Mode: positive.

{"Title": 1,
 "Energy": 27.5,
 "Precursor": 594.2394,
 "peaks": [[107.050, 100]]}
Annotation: Best ion formula, uncertain: C25H40NO15+. Confidence 0.60.
Peak assignments: 107.050: C7H7O+

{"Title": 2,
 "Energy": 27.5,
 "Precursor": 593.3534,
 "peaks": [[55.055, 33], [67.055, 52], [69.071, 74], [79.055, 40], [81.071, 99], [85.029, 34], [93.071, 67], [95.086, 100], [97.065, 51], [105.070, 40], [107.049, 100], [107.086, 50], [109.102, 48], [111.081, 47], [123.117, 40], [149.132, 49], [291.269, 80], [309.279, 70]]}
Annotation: By mass alone: 123.117 C9H15+, 111.081 C7H11O+, 109.102 C8H13+, 107.086 C8H11+, 107.049 C7H7O+, 105.070 C8H9+, 97.065 C6H9O+, 95.086 C7H11+, 93.071 C7H9+, 85.029 C4H5O2+, 81.071 C6H9+, 79.055 C6H7+.

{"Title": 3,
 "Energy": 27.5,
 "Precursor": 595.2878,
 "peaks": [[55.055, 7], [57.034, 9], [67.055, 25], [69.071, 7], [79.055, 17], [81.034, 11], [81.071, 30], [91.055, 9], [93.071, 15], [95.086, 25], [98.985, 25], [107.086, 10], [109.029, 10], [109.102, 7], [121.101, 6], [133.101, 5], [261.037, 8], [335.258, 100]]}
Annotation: Tentatively the lipid LPI 18:3 (C27H47O12P, [M+H]+). Confidence 0.64.
Peak assignments: 55.055: C4H7+ | 57.034: C3H5O+ | 67.055: C5H7+ | 69.071: C5H9+ | 79.055: C6H7+ | 81.034: C5H5O+ | 81.071: C6H9+ | 91.055: C7H7+ | 93.071: C7H9+ | 95.086: C7H11+ | 98.985: H4O4P+ | 107.086: C8H11+ | 109.029: C6H5O2+ | 109.102: C8H13+ | 121.101: C9H13+ | 133.101: C10H13+ | 261.037: C6H14O9P+ | 335.258: C21H35O3+

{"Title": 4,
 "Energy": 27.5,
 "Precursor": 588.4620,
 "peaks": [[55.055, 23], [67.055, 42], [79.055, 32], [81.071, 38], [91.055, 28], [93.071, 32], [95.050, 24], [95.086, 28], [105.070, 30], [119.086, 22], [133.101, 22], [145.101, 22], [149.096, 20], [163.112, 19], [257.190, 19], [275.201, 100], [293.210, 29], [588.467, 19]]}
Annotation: Best ion formula, uncertain: C36H62NO5+. Confidence 0.59.
Peak assignments: 55.055: C4H7+ | 67.055: C5H7+ | 79.055: C6H7+ | 81.071: C6H9+ | 91.055: C7H7+ | 93.071: C7H9+ | 95.050: C6H7O+ | 95.086: C7H11+ | 105.070: C8H9+ | 119.086: C9H11+ | 133.101: C10H13+ | 145.101: C11H13+ | 149.096: C10H13O+ | 163.112: C11H15O+ | 257.190: C18H25O+ | 275.201: C18H27O2+ | 588.467: C36H62NO5+ precursor

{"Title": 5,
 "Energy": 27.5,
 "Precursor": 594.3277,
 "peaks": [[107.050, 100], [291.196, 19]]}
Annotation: Best ion formula, uncertain: C31H48NO10+. Confidence 0.65.
Peak assignments: 107.050: C7H7O+ | 291.196: C18H27O3+

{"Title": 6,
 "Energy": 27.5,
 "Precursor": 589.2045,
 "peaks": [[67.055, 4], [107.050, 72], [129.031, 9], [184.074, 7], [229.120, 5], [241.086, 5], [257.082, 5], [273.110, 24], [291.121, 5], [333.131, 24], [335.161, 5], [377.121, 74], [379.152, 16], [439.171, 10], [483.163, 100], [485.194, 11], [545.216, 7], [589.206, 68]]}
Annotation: Ranked ion formulas (unconfirmed): C31H34NaO10+ (90% of fragment height). By mass alone: 107.050 C7H7O+.

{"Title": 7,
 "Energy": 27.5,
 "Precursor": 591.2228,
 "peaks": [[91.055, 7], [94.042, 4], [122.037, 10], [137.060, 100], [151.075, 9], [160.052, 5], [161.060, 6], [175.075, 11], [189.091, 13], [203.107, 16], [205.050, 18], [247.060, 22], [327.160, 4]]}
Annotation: Ranked ion formulas (unconfirmed): C33H35O10+ (94% of fragment height). The first would be C33H34O10 as [M+H]+. If C33H35O10+: assigned ions: 327.160 C20H23O4+, 247.060 C13H11O5+, 205.050 C11H9O4+, 203.107 C13H15O2+, 189.091 C12H13O2+, 175.075 C11H11O2+, 161.060 C10H9O2+, 151.075 C9H11O2+, 137.060 C8H9O2+, 91.055 C7H7+.

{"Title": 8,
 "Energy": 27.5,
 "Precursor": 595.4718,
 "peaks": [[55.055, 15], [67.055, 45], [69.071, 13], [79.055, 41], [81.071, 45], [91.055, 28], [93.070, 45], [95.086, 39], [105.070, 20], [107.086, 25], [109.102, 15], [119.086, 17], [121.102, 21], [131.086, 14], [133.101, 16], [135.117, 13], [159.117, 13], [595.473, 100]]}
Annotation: Best ion formula, uncertain: C39H63O4+.
Peak assignments: 55.055: C4H7+ | 67.055: C5H7+ | 69.071: C5H9+ | 79.055: C6H7+ | 81.071: C6H9+ | 91.055: C7H7+ | 93.070: C7H9+ | 95.086: C7H11+ | 105.070: C8H9+ | 107.086: C8H11+ | 109.102: C8H13+ | 119.086: C9H11+ | 121.102: C9H13+ | 131.086: C10H11+ | 133.101: C10H13+ | 135.117: C10H15+ | 159.117: C12H15+ | 595.473: C39H63O4+ precursor

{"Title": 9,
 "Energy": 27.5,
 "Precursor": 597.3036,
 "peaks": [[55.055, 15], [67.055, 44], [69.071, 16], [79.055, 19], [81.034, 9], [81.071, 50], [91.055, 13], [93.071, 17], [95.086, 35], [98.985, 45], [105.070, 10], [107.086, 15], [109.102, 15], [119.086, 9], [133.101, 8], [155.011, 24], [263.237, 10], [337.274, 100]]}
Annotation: Tentatively the lipid LPI 18:2 (C27H49O12P, [M+H]+). Confidence 0.59.
Peak assignments: 55.055: C4H7+ | 67.055: C5H7+ | 69.071: C5H9+ | 79.055: C6H7+ | 81.034: C5H5O+ | 81.071: C6H9+ | 91.055: C7H7+ | 93.071: C7H9+ | 95.086: C7H11+ | 98.985: H4O4P+ | 105.070: C8H9+ | 107.086: C8H11+ | 109.102: C8H13+ | 119.086: C9H11+ | 133.101: C10H13+ | 155.011: C3H8O5P+ | 263.237: C18H31O+ | 337.274: C21H37O3+

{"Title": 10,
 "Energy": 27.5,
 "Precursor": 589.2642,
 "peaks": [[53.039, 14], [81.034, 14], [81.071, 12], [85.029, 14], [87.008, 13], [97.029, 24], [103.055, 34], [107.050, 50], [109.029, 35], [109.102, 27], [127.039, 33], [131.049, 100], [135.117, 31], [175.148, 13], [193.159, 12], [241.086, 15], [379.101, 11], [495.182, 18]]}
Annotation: Best ion formula, uncertain: C31H41O11+. Confidence 0.74.
Peak assignments: 53.039: C4H5+ | 81.034: C5H5O+ | 81.071: C6H9+ | 85.029: C4H5O2+ | 87.008: C3H3O3+ | 97.029: C5H5O2+ | 103.055: C8H7+ | 107.050: C7H7O+ | 109.029: C6H5O2+ | 109.102: C8H13+ | 127.039: C6H7O3+ | 131.049: C9H7O+ | 135.117: C10H15+ | 175.148: C13H19+ | 193.159: C13H21O+ | 241.086: C15H13O3+

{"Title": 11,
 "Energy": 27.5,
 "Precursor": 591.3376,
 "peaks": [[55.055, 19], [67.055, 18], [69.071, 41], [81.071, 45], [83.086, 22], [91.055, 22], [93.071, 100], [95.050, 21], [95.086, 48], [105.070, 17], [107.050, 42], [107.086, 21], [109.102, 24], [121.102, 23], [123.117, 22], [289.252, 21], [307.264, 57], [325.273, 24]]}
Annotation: Ranked ion formulas (unconfirmed): C29H51O12+ (77% of fragment height). The first would be C29H50O12 as [M+H]+. If C29H51O12+: fragments: 307.264 C20H35O2+, 123.117 C9H15+, 121.102 C9H13+, 109.102 C8H13+, 107.086 C8H11+, 107.050 C7H7O+, 105.070 C8H9+, 95.086 C7H11+, 95.050 C6H7O+, 93.071 C7H9+, 91.055 C7H7+, 83.086 C6H11+, 81.071 C6H9+, 69.071 C5H9+, 67.055 C5H7+, 55.055 C4H7+.

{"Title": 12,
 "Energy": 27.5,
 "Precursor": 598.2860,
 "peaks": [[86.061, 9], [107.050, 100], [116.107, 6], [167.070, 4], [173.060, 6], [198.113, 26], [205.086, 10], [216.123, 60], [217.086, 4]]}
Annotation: Best ion formula, uncertain: C29H44NO12+. Confidence 0.65.
Peak assignments: 86.061: C4H8NO+ | 107.050: C7H7O+ | 116.107: C6H14NO+ | 167.070: C9H11O3+ | 173.060: C11H9O2+ | 198.113: C10H16NO3+ | 205.086: C12H13O3+ | 216.123: C10H18NO4+ | 217.086: C13H13O3+

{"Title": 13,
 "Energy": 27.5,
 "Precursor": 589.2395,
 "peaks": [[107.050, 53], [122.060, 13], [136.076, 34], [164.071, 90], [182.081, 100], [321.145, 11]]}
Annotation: Ranked ion formulas (unconfirmed): C29H37N2O11+ (85% of fragment height). By mass alone: 136.076 C8H10NO+, 122.060 C7H8NO+, 107.050 C7H7O+. Often a marker: 136.076 (tyrosine immonium); isomers are possible.

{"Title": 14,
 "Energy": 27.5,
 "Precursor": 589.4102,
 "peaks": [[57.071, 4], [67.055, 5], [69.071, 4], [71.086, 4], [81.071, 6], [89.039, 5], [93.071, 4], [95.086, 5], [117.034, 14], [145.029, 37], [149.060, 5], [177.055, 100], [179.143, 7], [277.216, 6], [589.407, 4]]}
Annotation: Best ion formula, uncertain: C35H57O7+. Confidence 0.80.
Candidates for C35H56O7 [M+H]+, with the chance of each: COc1cc(C=CC(=O)OCC2COC(=O)CCCCCCCCCCCCCCCCCCCCCO2)ccc1O (0.40) | something else (0.60)
Peak assignments: 57.071: C4H9+ | 67.055: C5H7+ | 69.071: C5H9+ | 71.086: C5H11+ | 81.071: C6H9+ | 89.039: C7H5+ | 93.071: C7H9+ | 95.086: C7H11+ | 117.034: C8H5O+ | 145.029: C9H5O2+ | 149.060: C9H9O2+ | 177.055: C10H9O3+ | 179.143: C12H19O+ | 277.216: C18H29O2+ | 589.407: C35H57O7+ precursor

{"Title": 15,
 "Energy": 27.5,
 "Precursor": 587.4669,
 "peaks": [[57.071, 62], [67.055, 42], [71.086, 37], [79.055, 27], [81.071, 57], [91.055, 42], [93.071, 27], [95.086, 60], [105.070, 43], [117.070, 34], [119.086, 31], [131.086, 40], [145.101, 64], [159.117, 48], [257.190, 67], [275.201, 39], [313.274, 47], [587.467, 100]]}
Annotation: By mass alone: 159.117 C12H15+, 145.101 C11H13+, 131.086 C10H11+, 119.086 C9H11+, 117.070 C9H9+, 105.070 C8H9+, 95.086 C7H11+, 93.071 C7H9+, 91.055 C7H7+, 81.071 C6H9+. Often a marker: 91.055 (benzyl or tropylium); isomers are possible.

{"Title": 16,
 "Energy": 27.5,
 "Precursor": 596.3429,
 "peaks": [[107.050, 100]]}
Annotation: Best ion formula, uncertain: C31H50NO10+. Confidence 0.58.
Peak assignments: 107.050: C7H7O+

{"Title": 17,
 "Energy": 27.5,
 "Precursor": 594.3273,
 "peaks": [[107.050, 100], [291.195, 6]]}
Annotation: Best ion formula, uncertain: C31H48NO10+. Confidence 0.65.
Peak assignments: 107.050: C7H7O+

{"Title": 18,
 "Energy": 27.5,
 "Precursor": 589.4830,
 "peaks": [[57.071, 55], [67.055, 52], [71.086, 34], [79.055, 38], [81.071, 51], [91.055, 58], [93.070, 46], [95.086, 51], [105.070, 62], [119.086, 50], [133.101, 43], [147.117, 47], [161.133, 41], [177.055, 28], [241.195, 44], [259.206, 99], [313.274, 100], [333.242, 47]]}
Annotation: Composition C37H65O5+; not identified further. Likely class: Glycerolipids. Confidence 0.99.
Peak assignments: 57.071: C4H9+ | 67.055: C5H7+ | 71.086: C5H11+ | 79.055: C6H7+ | 81.071: C6H9+ | 91.055: C7H7+ | 93.070: C7H9+ | 95.086: C7H11+ | 105.070: C8H9+ | 119.086: C9H11+ | 133.101: C10H13+ | 147.117: C11H15+ | 161.133: C12H17+ | 177.055: C10H9O3+ | 241.195: C18H25+ | 259.206: C18H27O+

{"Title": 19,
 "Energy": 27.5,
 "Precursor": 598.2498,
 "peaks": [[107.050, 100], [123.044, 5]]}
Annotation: Best ion formula, uncertain: C28H40NO13+. Confidence 0.89.
Candidates for C28H36O13 [M+NH4]+, with the chance of each: CC1OC(OC2C(Oc3cc(O)c(C(=O)CCc4ccc(O)cc4)c(O)c3)CC(CO)C(O)C2O)C(O)C(O)C1O (0.13) | CC1CC(OC2C(Oc3cc(O)c(C(=O)CCc4ccc(O)cc4)c(O)c3)OC(CO)C(O)C2O)C(O)C(O)C1O (0.03) | something else (0.84)
Peak assignments: 107.050: C7H7O+ | 123.044: C7H7O2+

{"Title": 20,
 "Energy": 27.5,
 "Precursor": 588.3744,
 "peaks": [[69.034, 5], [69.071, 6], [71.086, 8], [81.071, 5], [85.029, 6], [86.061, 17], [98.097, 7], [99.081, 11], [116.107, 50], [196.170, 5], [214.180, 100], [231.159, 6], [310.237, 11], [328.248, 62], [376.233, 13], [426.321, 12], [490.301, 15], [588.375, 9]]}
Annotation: By mass alone: 116.107 C6H14NO+, 99.081 C6H11O+, 98.097 C6H12N+, 86.061 C4H8NO+, 85.029 C4H5O2+.

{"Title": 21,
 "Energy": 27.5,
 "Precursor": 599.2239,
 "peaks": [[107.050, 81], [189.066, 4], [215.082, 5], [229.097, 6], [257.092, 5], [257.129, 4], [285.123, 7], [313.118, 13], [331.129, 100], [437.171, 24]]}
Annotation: Losses from the precursor: C6H10O5 to 437.171. By mass alone: 107.050 C7H7O+.

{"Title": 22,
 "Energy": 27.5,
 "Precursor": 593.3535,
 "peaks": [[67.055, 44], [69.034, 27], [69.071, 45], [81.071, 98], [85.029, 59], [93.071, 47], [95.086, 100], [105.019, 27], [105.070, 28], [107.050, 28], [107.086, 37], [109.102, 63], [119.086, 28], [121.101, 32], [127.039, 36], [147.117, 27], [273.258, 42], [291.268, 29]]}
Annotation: Best ion formula, uncertain: C29H53O12+. Confidence 0.78.
Peak assignments: 67.055: C5H7+ | 69.034: C4H5O+ | 69.071: C5H9+ | 81.071: C6H9+ | 85.029: C4H5O2+ | 93.071: C7H9+ | 95.086: C7H11+ | 105.019: C3H5O4+ | 105.070: C8H9+ | 107.050: C7H7O+ | 107.086: C8H11+ | 109.102: C8H13+ | 119.086: C9H11+ | 121.101: C9H13+ | 127.039: C6H7O3+ | 147.117: C11H15+ | 273.258: C20H33+ | 291.268: C20H35O+

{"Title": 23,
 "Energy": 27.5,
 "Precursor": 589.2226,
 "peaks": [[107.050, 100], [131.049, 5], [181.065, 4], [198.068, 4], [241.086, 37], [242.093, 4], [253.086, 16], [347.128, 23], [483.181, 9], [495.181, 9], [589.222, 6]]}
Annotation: Best ion formula, uncertain: C37H33O7+. Confidence 0.58.
Candidates for C37H32O7 [M+H]+, with the chance of each: COc1cc(O)c(Cc2ccc(O)cc2)c2c1-c1cc(-c3c(O)cc(OC)c4c3CCc3cc(O)ccc3-4)c(O)cc1CC2 (0.14) | COc1cc(O)c(-c2c(O)c(Cc3ccc(O)cc3)c3c(c2OC)-c2ccc(O)cc2CC3)c2c1-c1ccc(O)cc1CC2 (0.10) | something else (0.76)
Peak assignments: 107.050: C7H7O+ | 131.049: C9H7O+ | 181.065: C13H9O+ | 241.086: C15H13O3+ | 253.086: C16H13O3+ | 347.128: C22H19O4+ | 483.181: C30H27O6+ | 495.181: C31H27O6+ (loss of C6H6O) | 589.222: C37H33O7+ precursor

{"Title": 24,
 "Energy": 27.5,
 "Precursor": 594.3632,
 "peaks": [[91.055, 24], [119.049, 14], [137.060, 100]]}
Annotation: Ranked ion formulas (unconfirmed): C32H52NO9+ (91% of fragment height). If C32H52NO9+: fragments: 137.060 C8H9O2+, 119.049 C8H7O+, 91.055 C7H7+.

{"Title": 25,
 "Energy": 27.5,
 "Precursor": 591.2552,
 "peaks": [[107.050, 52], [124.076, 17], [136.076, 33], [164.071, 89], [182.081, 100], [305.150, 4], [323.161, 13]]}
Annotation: Ranked ion formulas (unconfirmed): C29H39N2O11+ (89% of fragment height). By mass alone: 136.076 C8H10NO+, 124.076 C7H10NO+, 107.050 C7H7O+. Often a marker: 136.076 (tyrosine immonium); isomers are possible.

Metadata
Organism listed for the study: Bletilla striata
Mass spectrometer: Q Exactive
Study: Reference metabolome of Bletilla striata, several tissues, redundant spectra removed
